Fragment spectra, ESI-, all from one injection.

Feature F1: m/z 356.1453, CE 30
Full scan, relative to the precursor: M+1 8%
over 50%: m/z 339.1185 [C15H19N2O7-]
15 to 50%: m/z 146.0450 [C5H8NO4-],180.1028 [C10H14NO2-],210.0774 [C10H12NO4-],295.1294 [C14H19N2O5-],356.1423 [C15H22N3O7- precursor]
up to 15%: m/z 80.9650,113.0357 [C4H5N2O2-],128.0356 [C5H6NO3-],166.0870 [C9H12NO2-],193.0504 [C10H9O4-],194.0527,227.1026 [C10H15N2O4-],251.1393 [C13H19N2O3-]
What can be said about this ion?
Likely formula C15H23N3O7 ([M-H]-, ion C15H22N3O7-). A better scan would help confirm this. Estimated probability 0.91. Observed at 188 s.

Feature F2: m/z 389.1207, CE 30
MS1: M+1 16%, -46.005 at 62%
over 50%: m/z 300.1098 [C14H14N5O3-]
15 to 50%: m/z 85.0293 [C4H5O2-]
up to 15%: m/z 50.9589,61.0595,80.9653,125.8729,136.0407 [C7H6NO2-],148.0404 [C8H6NO2-],163.0612,227.1405,258.0882 [C13H12N3O3-],267.0984 [C12H15N2O5-],300.0652
Which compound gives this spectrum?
Ion formula probably C16H17N6O6-. Another ion of the same compound would help confirm this. Estimated probability 0.89. Observed at 183 s.

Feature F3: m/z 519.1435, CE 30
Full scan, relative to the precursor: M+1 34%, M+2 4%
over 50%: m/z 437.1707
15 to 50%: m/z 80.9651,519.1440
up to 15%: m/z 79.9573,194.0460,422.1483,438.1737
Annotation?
Formula candidates: C24H27N2O9S-, score 0.82. Top candidate: [M-H]- of C24H28N2O9S. Under C24H27N2O9S-: fragment formulas: 437.1707 C24H25N2O6-, 80.9651 HO3S-. Observed at 194 s.

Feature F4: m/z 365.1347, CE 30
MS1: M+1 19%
over 50%: m/z 203.0823 [C11H11N2O2-]
up to 15%: m/z 80.9650,101.0243 [C4H5O3-],120.0117,298.6957,365.1342 [C17H21N2O7- precursor]
Annotation?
Ion formula probably C17H21N2O7-. Estimated probability 0.81. Observed at 180 s.

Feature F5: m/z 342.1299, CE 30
over 50%: m/z 227.1396 [C11H19N2O3-]
15 to 50%: m/z 211.0720 [C9H11N2O4-]
up to 15%: m/z 113.0356 [C4H5N2O2-],130.0871 [C6H12NO2-],166.0869,167.0827,183.1494,184.0975 [C9H14NO3-],210.0765 [C10H12NO4-],281.1495,325.1389
Best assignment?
Likely formula C14H21N3O7 ([M-H]-, ion C14H20N3O7-). A better scan would help confirm this. Estimated probability 0.91. The spectrum may be mixed. Observed at 191 s.
Structure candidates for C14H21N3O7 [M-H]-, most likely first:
- 0.16 CC(C)C(NC(=O)C(CC(=O)O)NC(=O)C1CCC(=O)N1)C(=O)O (in silico)
- 0.84 something else

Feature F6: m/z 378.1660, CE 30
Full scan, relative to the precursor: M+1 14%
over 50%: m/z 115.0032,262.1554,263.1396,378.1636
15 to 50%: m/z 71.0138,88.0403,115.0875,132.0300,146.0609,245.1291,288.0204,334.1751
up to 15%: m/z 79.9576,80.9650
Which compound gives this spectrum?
Formula candidates: C18H24N3O6-, score 0.87. Top candidate: [M-H]- of C18H25N3O6. Under C18H24N3O6-: fragments: 263.1396 C14H19N2O3-, 262.1554 C14H20N3O2-, 245.1291 C14H17N2O2-, 146.0609 C9H8NO-, 132.0300 C4H6NO4-, 115.0875 C5H11N2O-, 115.0032 C4H3O4-, 88.0403 C3H6NO2-, 71.0138 C3H3O2-. Observed at 192 s.

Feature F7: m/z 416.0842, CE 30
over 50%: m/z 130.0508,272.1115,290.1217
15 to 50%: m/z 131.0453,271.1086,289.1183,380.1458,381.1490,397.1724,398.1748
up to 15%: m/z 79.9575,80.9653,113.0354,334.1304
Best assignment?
Small ions: 130.0508 C5H8NO3-, 113.0354 C4H5N2O2-. Observed at 184 s.

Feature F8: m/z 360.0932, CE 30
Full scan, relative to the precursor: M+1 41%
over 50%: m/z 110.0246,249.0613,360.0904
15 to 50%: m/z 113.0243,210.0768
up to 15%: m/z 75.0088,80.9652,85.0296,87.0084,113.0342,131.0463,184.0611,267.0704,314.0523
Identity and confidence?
Precursor loses C2H6O to 314.0523. Small ions: 113.0243 C5H5O3-, 110.0246 C5H4NO2-, 87.0084 C3H3O3-, 85.0296 C4H5O2-, 75.0088 C2H3O3-. Observed at 189 s.

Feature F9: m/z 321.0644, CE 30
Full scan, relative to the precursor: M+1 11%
over 50%: m/z 241.1075 [C12H17O5-],321.0635 [C12H17O8S- precursor]
15 to 50%: m/z 96.9599 [HO4S-]
up to 15%: m/z 59.0137 [C2H3O2-],79.9573,80.9650 [HO3S-],129.0548 [C6H9O3-],159.0658 [C7H11O4-],197.1178 [C11H17O3-],213.1122,241.1388,277.0733,284.1587,304.1295
What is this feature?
Likely formula C12H18O8S ([M-H]-, ion C12H17O8S-). Estimated probability 0.84. Observed at 187 s.

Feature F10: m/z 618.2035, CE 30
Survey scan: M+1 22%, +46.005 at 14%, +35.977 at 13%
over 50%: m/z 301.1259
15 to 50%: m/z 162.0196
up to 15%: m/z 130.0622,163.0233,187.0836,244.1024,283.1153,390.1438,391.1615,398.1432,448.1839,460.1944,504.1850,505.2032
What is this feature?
Formula candidates: C34H31F3N3O3S-, score 0.34. Observed at 182 s.

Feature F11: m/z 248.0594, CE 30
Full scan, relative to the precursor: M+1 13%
over 50%: m/z 148.0436 [C5H10NO2S-],186.0592 [C8H12NO2S-]
15 to 50%: m/z 80.9651 [HO3S-],230.0491 [C9H12NO4S-]
up to 15%: m/z 79.9575,98.0248 [C4H4NO2-],114.0564 [C5H8NO2-],138.0562 [C7H8NO2-],146.0634 [C6H12NOS-],182.0462 [C8H8NO4-]
Best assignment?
[M-H]- of C9H15NO5S; best candidate, uncertain: N-succinyl methionine, CSCCC(NC(=O)CCC(=O)O)C(=O)O. Likely class: Carboxylic acids and derivatives. Estimated probability 0.65. Observed at 197 s.
Structure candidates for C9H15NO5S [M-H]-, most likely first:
- 0.65 N-succinyl methionine, CSCCC(NC(=O)CCC(=O)O)C(=O)O
- 0.35 something else

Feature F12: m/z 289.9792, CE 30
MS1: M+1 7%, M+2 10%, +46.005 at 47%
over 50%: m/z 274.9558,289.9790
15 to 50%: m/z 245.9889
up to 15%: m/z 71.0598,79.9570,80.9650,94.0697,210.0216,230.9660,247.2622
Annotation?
Precursor loses CO2 to 245.9889. Formula candidates: C9H8NO6S2-, score 0.88. Top candidate: [M-H]- of C9H9NO6S2. Under C9H8NO6S2-: peaks explained: 245.9889 C8H8NO4S2-, 80.9650 HO3S-. Observed at 193 s.

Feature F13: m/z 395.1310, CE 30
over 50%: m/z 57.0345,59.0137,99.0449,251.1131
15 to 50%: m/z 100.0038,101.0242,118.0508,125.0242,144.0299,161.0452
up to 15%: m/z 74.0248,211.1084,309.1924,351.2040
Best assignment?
Small ions: 161.0452 C6H9O5-, 144.0299 C5H6NO4-, 125.0242 C6H5O3-, 118.0508 C4H8NO3-, 101.0242 C4H5O3-, 100.0038 C3H2NO3-, 99.0449 C5H7O2-, 59.0137 C2H3O2-, 57.0345 C3H5O-. The spectrum may be mixed. Observed at 191 s.

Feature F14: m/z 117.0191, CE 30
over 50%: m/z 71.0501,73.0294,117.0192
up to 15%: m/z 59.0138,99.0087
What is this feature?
Composition C4H5O4-; not identified further. The spectrum may be mixed. Observed at 181 s.

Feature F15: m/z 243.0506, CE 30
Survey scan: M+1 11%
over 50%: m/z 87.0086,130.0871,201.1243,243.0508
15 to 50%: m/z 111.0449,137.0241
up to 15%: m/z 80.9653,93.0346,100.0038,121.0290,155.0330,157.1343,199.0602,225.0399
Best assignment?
Composition C10H11O7-; not identified further. Observed at 189 s.

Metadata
Organism or sample type: Mus musculus
MS platform: Thermo Orbitrap Exploris 120
Extract: 80% methanol-water
Material: ileal contents
Strain: C57BL/6J
Time: 8 weeks
Treatment: sodium fluoride (gavage)
Dose: 24 mg/kg
Dataset: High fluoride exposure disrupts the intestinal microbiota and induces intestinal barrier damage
